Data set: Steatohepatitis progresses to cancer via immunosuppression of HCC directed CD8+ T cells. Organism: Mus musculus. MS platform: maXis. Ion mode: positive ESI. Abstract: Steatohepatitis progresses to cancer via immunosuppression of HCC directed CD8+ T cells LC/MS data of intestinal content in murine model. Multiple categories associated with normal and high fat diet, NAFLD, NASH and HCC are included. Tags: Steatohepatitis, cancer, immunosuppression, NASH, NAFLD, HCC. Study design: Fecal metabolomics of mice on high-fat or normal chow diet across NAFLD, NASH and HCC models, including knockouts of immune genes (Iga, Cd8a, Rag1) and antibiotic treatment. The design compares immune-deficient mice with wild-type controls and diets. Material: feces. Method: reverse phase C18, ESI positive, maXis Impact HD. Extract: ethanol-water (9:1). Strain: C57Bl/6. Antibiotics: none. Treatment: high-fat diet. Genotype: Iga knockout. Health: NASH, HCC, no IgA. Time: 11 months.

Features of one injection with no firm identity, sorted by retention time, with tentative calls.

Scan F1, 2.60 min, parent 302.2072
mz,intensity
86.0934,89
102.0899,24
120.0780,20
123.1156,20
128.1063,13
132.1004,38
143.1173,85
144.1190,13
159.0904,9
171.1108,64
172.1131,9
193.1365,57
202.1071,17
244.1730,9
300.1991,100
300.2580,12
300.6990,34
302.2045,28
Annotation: Ion formula probably C14H28N3O4+. A better scan would help confirm this. Some main peaks are unassigned, so the spectrum may be mixed.

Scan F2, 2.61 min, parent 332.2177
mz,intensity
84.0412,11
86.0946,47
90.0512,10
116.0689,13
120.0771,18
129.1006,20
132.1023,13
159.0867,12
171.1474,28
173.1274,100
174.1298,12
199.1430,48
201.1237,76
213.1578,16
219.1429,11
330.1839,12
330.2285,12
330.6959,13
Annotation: Fragment formulas: 213.1578 C11H21N2O2+, 199.1430 C10H19N2O2+, 173.1274 C8H17N2O2+, 171.1474 C9H19N2O+. Ion formula probably C15H30N3O5+.

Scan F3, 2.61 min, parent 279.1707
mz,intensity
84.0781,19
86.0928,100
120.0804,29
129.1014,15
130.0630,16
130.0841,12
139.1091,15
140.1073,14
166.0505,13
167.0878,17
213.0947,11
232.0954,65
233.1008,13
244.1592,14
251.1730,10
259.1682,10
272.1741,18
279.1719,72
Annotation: Low-mass fragments fit 129.1014 C6H13N2O+, 120.0804 C8H10N+.

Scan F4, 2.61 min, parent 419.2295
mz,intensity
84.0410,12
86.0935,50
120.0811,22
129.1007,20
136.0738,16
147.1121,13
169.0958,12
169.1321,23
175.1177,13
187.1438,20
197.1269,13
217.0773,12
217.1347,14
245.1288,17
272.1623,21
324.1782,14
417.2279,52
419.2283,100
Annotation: Ion formula probably C21H31N4O5+. A better scan would help confirm this.

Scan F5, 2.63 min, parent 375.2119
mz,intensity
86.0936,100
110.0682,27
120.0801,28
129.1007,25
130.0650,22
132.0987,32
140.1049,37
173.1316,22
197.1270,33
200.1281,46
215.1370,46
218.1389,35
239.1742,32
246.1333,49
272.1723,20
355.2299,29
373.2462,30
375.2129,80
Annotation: Ion formula probably C17H31N2O7+. A better scan would help confirm this.

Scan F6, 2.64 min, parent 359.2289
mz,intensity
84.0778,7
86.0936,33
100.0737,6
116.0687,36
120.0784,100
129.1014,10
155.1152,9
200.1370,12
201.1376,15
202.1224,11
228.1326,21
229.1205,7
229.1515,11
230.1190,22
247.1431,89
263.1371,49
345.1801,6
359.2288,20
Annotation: Fragment formulas: 263.1371 C14H19N2O3+, 247.1431 C14H19N2O2+, 228.1326 C10H18N3O3+, 202.1224 C13H16NO+, 201.1376 C13H17N2+, 129.1014 C6H13N2O+. Ion formula probably C16H31N4O5+.

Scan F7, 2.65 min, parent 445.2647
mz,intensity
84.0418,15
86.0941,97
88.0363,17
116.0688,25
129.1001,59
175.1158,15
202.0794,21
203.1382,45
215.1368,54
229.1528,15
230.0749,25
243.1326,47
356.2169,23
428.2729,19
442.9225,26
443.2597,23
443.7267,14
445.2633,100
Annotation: Ion formula probably C20H37N4O7+. A better scan would help confirm this.

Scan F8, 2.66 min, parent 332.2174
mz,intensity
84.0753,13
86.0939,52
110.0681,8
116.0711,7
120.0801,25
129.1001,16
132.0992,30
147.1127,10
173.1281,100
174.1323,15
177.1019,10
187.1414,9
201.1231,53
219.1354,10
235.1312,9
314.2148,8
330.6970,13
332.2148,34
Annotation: Ion C15H30N3O5+, likely [M+H]+ of C15H29N3O5; structure open. A better scan would help confirm this.

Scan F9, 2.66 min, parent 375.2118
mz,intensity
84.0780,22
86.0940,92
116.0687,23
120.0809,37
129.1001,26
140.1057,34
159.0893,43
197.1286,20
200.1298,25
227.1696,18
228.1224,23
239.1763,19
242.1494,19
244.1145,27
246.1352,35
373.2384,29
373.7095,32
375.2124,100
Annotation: Ion formula probably C17H31N2O7+. A better scan would help confirm this.

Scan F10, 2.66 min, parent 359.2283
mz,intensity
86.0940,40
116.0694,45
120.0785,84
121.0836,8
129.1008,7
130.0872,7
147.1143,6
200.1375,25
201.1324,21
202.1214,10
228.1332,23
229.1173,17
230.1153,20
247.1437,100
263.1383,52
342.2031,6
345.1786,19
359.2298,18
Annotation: Fragment formulas: 263.1383 C14H19N2O3+, 247.1437 C14H19N2O2+. Ion formula probably C16H31N4O5+.

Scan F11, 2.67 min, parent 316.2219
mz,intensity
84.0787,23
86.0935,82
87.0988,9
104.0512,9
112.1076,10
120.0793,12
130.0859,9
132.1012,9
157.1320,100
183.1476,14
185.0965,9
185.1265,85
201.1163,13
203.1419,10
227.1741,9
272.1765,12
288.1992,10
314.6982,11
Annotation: Ion formula C15H30N3O4+; adduct and structure open. A better scan would help confirm this.

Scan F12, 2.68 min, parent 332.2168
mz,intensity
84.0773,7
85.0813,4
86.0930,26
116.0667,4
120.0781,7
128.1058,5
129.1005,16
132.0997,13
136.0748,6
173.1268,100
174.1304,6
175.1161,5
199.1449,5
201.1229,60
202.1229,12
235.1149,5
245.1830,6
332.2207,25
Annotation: Ion C15H30N3O5+, likely [M+H]+ of C15H29N3O5; structure open. A better scan would help confirm this.

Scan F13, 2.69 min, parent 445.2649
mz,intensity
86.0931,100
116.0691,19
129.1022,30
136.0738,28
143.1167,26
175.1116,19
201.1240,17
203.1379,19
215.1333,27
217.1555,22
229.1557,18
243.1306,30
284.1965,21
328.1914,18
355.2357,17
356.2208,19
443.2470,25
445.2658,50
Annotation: Ion formula probably C20H37N4O7+. A better scan would help confirm this.

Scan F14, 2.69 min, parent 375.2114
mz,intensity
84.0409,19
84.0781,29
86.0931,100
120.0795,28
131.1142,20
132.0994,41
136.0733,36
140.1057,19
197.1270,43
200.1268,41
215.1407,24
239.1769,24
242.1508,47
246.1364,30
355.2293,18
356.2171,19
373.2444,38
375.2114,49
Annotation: Ion formula probably C17H31N2O7+. A better scan would help confirm this.

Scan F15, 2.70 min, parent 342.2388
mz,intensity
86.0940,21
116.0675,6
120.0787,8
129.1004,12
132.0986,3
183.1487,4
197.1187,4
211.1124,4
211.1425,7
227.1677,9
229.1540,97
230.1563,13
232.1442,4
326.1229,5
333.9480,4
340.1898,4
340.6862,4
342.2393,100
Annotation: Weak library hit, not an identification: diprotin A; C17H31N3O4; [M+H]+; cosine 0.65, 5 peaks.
